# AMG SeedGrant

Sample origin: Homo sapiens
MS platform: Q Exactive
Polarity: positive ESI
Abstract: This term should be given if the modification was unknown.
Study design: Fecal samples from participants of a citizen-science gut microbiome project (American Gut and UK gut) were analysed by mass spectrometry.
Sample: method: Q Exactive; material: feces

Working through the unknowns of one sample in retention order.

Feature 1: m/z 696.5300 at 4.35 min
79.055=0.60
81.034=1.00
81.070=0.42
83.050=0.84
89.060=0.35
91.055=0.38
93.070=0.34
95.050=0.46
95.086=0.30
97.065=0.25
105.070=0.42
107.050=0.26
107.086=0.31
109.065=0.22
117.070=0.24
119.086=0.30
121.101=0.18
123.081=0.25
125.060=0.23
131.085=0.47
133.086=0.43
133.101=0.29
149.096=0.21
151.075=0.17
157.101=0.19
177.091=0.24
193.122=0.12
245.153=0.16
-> By mass alone: 157.101 C12H13+, 131.085 C10H11+, 125.060 C7H9O2+, 123.081 C8H11O+, 121.101 C9H13+, 119.086 C9H11+, 117.070 C9H9+, 109.065 C7H9O+, 107.086 C8H11+, 107.050 C7H7O+, 105.070 C8H9+, 97.065 C6H9O+, 95.086 C7H11+, 95.050 C6H7O+, 93.070 C7H9+, 91.055 C7H7+, 89.060 C4H9O2+, 83.050 C5H7O+, 81.070 C6H9+, 81.034 C5H5O+, 79.055 C6H7+. Commonly read as 91.055 (benzyl or tropylium), 89.060 (polyethylene glycol unit), though other structures fit.

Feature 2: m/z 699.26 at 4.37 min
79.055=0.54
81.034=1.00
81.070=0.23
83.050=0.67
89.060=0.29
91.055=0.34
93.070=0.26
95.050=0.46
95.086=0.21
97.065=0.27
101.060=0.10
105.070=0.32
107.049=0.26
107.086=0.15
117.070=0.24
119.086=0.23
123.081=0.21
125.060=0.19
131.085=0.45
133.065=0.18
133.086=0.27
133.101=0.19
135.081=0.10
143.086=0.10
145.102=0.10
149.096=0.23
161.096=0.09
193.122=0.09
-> By mass alone: 149.096 C10H13O+, 145.102 C11H13+, 143.086 C11H11+, 135.081 C9H11O+, 131.085 C10H11+, 125.060 C7H9O2+, 123.081 C8H11O+, 119.086 C9H11+, 117.070 C9H9+, 107.086 C8H11+, 107.049 C7H7O+, 105.070 C8H9+, 101.060 C5H9O2+, 97.065 C6H9O+, 95.086 C7H11+, 95.050 C6H7O+, 93.070 C7H9+, 91.055 C7H7+, 89.060 C4H9O2+, 83.050 C5H7O+, 81.070 C6H9+, 81.034 C5H5O+, 79.055 C6H7+. Commonly read as 91.055 (benzyl or tropylium), 89.060 (polyethylene glycol unit), though other structures fit.

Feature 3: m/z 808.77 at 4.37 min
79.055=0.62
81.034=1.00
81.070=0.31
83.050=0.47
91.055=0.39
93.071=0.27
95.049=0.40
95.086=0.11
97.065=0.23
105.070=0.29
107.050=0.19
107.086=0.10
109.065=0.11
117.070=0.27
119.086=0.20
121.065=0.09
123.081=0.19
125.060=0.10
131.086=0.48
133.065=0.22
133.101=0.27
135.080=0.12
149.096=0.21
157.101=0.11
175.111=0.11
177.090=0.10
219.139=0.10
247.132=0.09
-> By mass alone: 157.101 C12H13+, 131.086 C10H11+, 125.060 C7H9O2+, 123.081 C8H11O+, 121.065 C8H9O+, 119.086 C9H11+, 117.070 C9H9+, 109.065 C7H9O+, 107.086 C8H11+, 107.050 C7H7O+, 105.070 C8H9+, 97.065 C6H9O+, 95.086 C7H11+, 95.049 C6H7O+, 93.071 C7H9+, 91.055 C7H7+, 83.050 C5H7O+, 81.070 C6H9+, 81.034 C5H5O+, 79.055 C6H7+. Commonly read as 91.055 (benzyl or tropylium), though other structures fit.

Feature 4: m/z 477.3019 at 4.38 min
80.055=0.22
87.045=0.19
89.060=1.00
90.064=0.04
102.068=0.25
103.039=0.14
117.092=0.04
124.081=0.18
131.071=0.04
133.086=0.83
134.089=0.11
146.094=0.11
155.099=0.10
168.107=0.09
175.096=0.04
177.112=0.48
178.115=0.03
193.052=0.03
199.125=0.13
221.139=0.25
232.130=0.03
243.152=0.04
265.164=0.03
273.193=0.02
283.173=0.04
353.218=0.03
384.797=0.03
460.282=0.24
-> By mass alone: 103.039 C4H7O3+, 89.060 C4H9O2+, 87.045 C4H7O2+. Commonly read as 89.060 (polyethylene glycol unit), though other structures fit.

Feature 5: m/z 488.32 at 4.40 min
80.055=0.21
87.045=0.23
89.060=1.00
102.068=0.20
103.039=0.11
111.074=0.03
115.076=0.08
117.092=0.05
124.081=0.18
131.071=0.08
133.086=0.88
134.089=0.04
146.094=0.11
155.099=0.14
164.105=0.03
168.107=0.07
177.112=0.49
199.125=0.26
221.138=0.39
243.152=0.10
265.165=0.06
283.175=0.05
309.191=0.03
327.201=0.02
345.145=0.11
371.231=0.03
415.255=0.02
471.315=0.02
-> By mass alone: 131.071 C6H11O3+, 117.092 C6H13O2+, 115.076 C6H11O2+, 103.039 C4H7O3+, 89.060 C4H9O2+, 87.045 C4H7O2+. Commonly read as 89.060 (polyethylene glycol unit), though other structures fit.

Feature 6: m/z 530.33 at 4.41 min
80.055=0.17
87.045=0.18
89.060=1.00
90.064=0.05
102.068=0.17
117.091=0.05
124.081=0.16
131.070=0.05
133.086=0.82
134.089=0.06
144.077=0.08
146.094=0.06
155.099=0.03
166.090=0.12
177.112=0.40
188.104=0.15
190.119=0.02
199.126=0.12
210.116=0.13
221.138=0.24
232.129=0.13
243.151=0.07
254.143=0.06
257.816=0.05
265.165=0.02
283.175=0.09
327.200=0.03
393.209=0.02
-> By mass alone: 144.077 C5H10N3O2+, 131.070 C6H11O3+, 89.060 C4H9O2+, 87.045 C4H7O2+. Commonly read as 89.060 (polyethylene glycol unit), though other structures fit.

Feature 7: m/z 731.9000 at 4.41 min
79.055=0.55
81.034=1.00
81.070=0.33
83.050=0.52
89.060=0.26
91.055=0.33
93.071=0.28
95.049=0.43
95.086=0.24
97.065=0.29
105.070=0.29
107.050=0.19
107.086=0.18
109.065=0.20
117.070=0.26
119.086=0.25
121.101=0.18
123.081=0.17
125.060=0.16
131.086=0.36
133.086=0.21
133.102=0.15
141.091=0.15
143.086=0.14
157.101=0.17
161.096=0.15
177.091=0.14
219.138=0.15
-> By mass alone: 157.101 C12H13+, 143.086 C11H11+, 131.086 C10H11+, 125.060 C7H9O2+, 123.081 C8H11O+, 121.101 C9H13+, 119.086 C9H11+, 117.070 C9H9+, 109.065 C7H9O+, 107.086 C8H11+, 107.050 C7H7O+, 105.070 C8H9+, 97.065 C6H9O+, 95.086 C7H11+, 95.049 C6H7O+, 93.071 C7H9+, 91.055 C7H7+, 89.060 C4H9O2+, 83.050 C5H7O+, 81.070 C6H9+, 81.034 C5H5O+, 79.055 C6H7+. Commonly read as 91.055 (benzyl or tropylium), 89.060 (polyethylene glycol unit), though other structures fit.

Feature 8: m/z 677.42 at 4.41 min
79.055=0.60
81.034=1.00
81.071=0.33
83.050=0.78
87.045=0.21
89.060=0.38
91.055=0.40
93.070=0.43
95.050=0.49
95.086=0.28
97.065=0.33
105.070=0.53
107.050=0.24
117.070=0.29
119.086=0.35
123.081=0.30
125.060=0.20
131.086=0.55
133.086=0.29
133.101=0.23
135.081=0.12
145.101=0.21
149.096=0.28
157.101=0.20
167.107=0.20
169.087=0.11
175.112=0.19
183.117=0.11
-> By mass alone: 169.087 C9H13O3+, 157.101 C12H13+, 145.101 C11H13+, 135.081 C9H11O+, 131.086 C10H11+, 125.060 C7H9O2+, 123.081 C8H11O+, 119.086 C9H11+, 117.070 C9H9+, 107.050 C7H7O+, 105.070 C8H9+, 97.065 C6H9O+, 95.086 C7H11+, 95.050 C6H7O+, 93.070 C7H9+, 91.055 C7H7+, 89.060 C4H9O2+, 87.045 C4H7O2+, 83.050 C5H7O+, 81.071 C6H9+, 81.034 C5H5O+, 79.055 C6H7+. Commonly read as 91.055 (benzyl or tropylium), 89.060 (polyethylene glycol unit), though other structures fit.

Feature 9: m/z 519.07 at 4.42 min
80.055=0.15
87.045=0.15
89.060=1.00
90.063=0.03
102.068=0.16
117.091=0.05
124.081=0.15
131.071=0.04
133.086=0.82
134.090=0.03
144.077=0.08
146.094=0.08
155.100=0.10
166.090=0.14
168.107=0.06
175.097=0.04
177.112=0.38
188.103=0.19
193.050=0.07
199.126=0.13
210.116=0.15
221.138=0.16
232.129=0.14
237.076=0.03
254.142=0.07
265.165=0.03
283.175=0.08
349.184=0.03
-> By mass alone: 144.077 C5H10N3O2+, 89.060 C4H9O2+, 87.045 C4H7O2+. Commonly read as 89.060 (polyethylene glycol unit), though other structures fit.

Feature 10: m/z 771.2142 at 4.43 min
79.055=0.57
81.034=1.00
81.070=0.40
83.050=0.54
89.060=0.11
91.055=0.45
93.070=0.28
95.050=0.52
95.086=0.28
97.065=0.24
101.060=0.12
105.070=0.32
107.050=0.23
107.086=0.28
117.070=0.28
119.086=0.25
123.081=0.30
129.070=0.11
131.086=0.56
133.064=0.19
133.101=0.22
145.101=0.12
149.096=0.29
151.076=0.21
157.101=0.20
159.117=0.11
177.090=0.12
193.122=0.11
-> By mass alone: 159.117 C12H15+, 157.101 C12H13+, 145.101 C11H13+, 131.086 C10H11+, 129.070 C10H9+, 123.081 C8H11O+, 119.086 C9H11+, 117.070 C9H9+, 107.086 C8H11+, 107.050 C7H7O+, 105.070 C8H9+, 101.060 C5H9O2+, 97.065 C6H9O+, 95.086 C7H11+, 95.050 C6H7O+, 93.070 C7H9+, 91.055 C7H7+, 89.060 C4H9O2+, 83.050 C5H7O+, 81.070 C6H9+, 81.034 C5H5O+, 79.055 C6H7+. Commonly read as 91.055 (benzyl or tropylium), though other structures fit.

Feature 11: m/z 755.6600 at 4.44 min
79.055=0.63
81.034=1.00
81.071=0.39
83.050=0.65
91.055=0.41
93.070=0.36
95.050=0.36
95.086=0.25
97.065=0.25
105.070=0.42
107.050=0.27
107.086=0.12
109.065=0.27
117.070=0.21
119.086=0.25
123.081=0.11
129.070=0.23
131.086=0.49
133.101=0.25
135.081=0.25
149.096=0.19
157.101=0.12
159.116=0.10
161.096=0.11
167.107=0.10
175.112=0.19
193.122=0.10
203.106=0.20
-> By mass alone: 159.116 C12H15+, 157.101 C12H13+, 149.096 C10H13O+, 135.081 C9H11O+, 131.086 C10H11+, 129.070 C10H9+, 123.081 C8H11O+, 119.086 C9H11+, 117.070 C9H9+, 109.065 C7H9O+, 107.086 C8H11+, 107.050 C7H7O+, 105.070 C8H9+, 97.065 C6H9O+, 95.086 C7H11+, 95.050 C6H7O+, 93.070 C7H9+, 91.055 C7H7+, 83.050 C5H7O+, 81.071 C6H9+, 81.034 C5H5O+, 79.055 C6H7+. Commonly read as 91.055 (benzyl or tropylium), though other structures fit.

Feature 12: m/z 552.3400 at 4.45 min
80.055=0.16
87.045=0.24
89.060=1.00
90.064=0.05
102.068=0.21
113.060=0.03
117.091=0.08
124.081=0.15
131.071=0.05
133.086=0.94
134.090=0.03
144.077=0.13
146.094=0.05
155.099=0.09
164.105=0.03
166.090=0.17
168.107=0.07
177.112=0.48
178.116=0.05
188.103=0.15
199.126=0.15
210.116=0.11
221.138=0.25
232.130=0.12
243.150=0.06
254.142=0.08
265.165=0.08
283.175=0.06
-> By mass alone: 117.091 C6H13O2+, 89.060 C4H9O2+, 87.045 C4H7O2+. Commonly read as 89.060 (polyethylene glycol unit), though other structures fit.

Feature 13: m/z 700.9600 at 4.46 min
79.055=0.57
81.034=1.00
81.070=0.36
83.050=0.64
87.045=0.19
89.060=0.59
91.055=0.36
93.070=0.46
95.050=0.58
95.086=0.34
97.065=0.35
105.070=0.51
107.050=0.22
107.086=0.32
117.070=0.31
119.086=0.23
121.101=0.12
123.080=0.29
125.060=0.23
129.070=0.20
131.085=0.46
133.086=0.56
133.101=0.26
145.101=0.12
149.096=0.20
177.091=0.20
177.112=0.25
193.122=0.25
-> By mass alone: 149.096 C10H13O+, 145.101 C11H13+, 131.085 C10H11+, 129.070 C10H9+, 121.101 C9H13+, 119.086 C9H11+, 117.070 C9H9+, 107.086 C8H11+, 107.050 C7H7O+, 105.070 C8H9+, 97.065 C6H9O+, 95.086 C7H11+, 95.050 C6H7O+, 93.070 C7H9+, 91.055 C7H7+, 89.060 C4H9O2+, 87.045 C4H7O2+, 83.050 C5H7O+, 81.070 C6H9+, 81.034 C5H5O+, 79.055 C6H7+. Commonly read as 91.055 (benzyl or tropylium), 89.060 (polyethylene glycol unit), though other structures fit.

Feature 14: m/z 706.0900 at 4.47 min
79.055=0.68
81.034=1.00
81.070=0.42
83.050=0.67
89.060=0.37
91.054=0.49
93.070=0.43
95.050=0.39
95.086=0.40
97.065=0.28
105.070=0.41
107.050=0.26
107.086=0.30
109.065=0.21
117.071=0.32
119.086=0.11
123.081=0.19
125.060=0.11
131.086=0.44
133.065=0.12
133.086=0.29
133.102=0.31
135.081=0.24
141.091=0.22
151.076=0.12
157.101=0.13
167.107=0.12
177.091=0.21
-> By mass alone: 157.101 C12H13+, 151.076 C9H11O2+, 141.091 C8H13O2+, 135.081 C9H11O+, 131.086 C10H11+, 125.060 C7H9O2+, 123.081 C8H11O+, 119.086 C9H11+, 117.071 C9H9+, 109.065 C7H9O+, 107.086 C8H11+, 107.050 C7H7O+, 105.070 C8H9+, 97.065 C6H9O+, 95.086 C7H11+, 95.050 C6H7O+, 93.070 C7H9+, 91.054 C7H7+, 89.060 C4H9O2+, 83.050 C5H7O+, 81.070 C6H9+, 81.034 C5H5O+, 79.055 C6H7+. Commonly read as 91.054 (benzyl or tropylium), 89.060 (polyethylene glycol unit), though other structures fit.

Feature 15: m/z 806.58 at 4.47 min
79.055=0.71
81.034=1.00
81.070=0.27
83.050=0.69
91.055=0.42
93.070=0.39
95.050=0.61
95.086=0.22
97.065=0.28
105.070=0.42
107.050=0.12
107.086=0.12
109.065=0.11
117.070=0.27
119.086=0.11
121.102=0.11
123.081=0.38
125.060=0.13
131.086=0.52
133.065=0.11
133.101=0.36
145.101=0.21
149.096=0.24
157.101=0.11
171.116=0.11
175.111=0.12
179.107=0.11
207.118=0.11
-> By mass alone: 171.116 C13H15+, 157.101 C12H13+, 145.101 C11H13+, 131.086 C10H11+, 123.081 C8H11O+, 121.102 C9H13+, 119.086 C9H11+, 117.070 C9H9+, 109.065 C7H9O+, 107.086 C8H11+, 107.050 C7H7O+, 105.070 C8H9+, 97.065 C6H9O+, 95.086 C7H11+, 95.050 C6H7O+, 93.070 C7H9+, 91.055 C7H7+, 83.050 C5H7O+, 81.070 C6H9+, 81.034 C5H5O+, 79.055 C6H7+. Commonly read as 91.055 (benzyl or tropylium), though other structures fit.

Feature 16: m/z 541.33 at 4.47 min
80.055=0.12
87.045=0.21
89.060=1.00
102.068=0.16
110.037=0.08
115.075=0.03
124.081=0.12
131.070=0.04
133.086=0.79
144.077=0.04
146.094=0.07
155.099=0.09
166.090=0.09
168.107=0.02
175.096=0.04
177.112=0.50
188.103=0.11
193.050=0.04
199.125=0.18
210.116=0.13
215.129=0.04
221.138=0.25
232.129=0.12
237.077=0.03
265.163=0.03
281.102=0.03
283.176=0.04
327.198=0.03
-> By mass alone: 89.060 C4H9O2+, 87.045 C4H7O2+. Commonly read as 89.060 (polyethylene glycol unit), though other structures fit.

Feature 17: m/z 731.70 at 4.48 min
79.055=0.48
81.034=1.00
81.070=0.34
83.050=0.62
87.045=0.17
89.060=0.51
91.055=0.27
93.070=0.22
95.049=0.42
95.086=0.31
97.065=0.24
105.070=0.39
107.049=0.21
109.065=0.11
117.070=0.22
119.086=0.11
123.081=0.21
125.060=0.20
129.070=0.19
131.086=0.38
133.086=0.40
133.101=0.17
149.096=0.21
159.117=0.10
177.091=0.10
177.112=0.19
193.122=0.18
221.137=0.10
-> By mass alone: 159.117 C12H15+, 149.096 C10H13O+, 131.086 C10H11+, 129.070 C10H9+, 125.060 C7H9O2+, 123.081 C8H11O+, 119.086 C9H11+, 117.070 C9H9+, 109.065 C7H9O+, 107.049 C7H7O+, 105.070 C8H9+, 97.065 C6H9O+, 95.086 C7H11+, 95.049 C6H7O+, 93.070 C7H9+, 91.055 C7H7+, 89.060 C4H9O2+, 87.045 C4H7O2+, 83.050 C5H7O+, 81.070 C6H9+, 81.034 C5H5O+, 79.055 C6H7+. Commonly read as 91.055 (benzyl or tropylium), 89.060 (polyethylene glycol unit), though other structures fit.

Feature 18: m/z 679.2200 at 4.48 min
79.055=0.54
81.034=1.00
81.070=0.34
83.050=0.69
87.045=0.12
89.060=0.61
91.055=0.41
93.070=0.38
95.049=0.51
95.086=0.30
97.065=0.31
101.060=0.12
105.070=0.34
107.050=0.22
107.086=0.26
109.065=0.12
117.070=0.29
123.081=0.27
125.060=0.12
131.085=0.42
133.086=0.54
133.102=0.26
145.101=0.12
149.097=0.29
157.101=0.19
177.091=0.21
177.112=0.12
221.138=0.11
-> By mass alone: 157.101 C12H13+, 149.097 C10H13O+, 145.101 C11H13+, 131.085 C10H11+, 125.060 C7H9O2+, 123.081 C8H11O+, 117.070 C9H9+, 109.065 C7H9O+, 107.086 C8H11+, 107.050 C7H7O+, 105.070 C8H9+, 101.060 C5H9O2+, 97.065 C6H9O+, 95.086 C7H11+, 95.049 C6H7O+, 93.070 C7H9+, 91.055 C7H7+, 89.060 C4H9O2+, 87.045 C4H7O2+, 83.050 C5H7O+, 81.070 C6H9+, 81.034 C5H5O+, 79.055 C6H7+. Commonly read as 91.055 (benzyl or tropylium), 89.060 (polyethylene glycol unit), though other structures fit.

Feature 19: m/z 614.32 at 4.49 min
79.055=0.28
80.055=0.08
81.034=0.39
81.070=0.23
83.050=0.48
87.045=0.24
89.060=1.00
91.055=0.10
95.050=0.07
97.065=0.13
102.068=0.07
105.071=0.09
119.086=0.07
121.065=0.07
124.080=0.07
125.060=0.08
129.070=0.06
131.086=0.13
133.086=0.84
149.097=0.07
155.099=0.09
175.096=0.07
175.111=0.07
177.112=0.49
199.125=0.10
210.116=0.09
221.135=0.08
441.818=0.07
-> By mass alone: 149.097 C10H13O+, 131.086 C10H11+, 129.070 C10H9+, 121.065 C8H9O+, 119.086 C9H11+, 105.071 C8H9+, 97.065 C6H9O+, 95.050 C6H7O+, 91.055 C7H7+, 89.060 C4H9O2+, 87.045 C4H7O2+, 83.050 C5H7O+, 81.070 C6H9+, 81.034 C5H5O+, 79.055 C6H7+. Commonly read as 89.060 (polyethylene glycol unit), though other structures fit.
